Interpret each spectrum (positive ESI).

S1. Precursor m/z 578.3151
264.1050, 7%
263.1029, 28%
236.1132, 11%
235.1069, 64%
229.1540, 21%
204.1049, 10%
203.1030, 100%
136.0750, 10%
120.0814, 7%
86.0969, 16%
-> Best ion formula, uncertain: C32H41FN5O4+. RT 202 s.
Assigned peaks: 86.0969 C5H12N+; 203.1030 C8H15N2O4+; 263.1029 C13H15N2O4+
Structure candidates for C32H40FN5O4 [M+H]+, most likely first: O=C(c1cc(F)cc(N2CCNCC2=O)c1)N1CCN(C(=O)c2ccc(OC3CCNC3)c(C3CCCCC3)c2)CC1: 23%; not listed: 77%

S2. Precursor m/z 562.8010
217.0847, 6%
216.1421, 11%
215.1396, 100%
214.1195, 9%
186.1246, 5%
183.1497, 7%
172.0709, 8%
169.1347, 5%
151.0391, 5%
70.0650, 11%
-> Small ions: 169.1347 C9H17N2O+, 70.0650 C4H8N+. No confident formula. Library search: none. RT 226 s.

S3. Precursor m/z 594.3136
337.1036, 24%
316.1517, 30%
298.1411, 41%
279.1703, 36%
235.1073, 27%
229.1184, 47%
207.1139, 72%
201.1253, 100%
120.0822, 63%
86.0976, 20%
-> Likely formula C28H43N5O9 ([M+H]+, ion C28H44N5O9+). RT 243 s.
Assigned peaks: 86.0976 C5H12N+; 207.1139 C11H15N2O2+; 229.1184 C10H17N2O4+; 279.1703 C15H23N2O3+; 298.1411 C13H20N3O5+; 316.1517 C13H22N3O6+; 337.1036 C15H17N2O7+

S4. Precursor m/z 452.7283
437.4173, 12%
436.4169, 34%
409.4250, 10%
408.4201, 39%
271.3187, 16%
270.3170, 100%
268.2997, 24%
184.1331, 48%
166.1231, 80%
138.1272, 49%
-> No confident formula. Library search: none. RT 553 s.

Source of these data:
Species: Acinonyx jubatus
Instrument: maXis
Preparation in this study: Dried stool extracted with 50% methanol, homogenized, centrifuged; UHPLC Kinetex C18 with water/acetonitrile 0.1% formic acid gradient; maXis Q-TOF, positive ESI, data-dependent MS/MS.
Material: feces
Health: healthy
Dataset: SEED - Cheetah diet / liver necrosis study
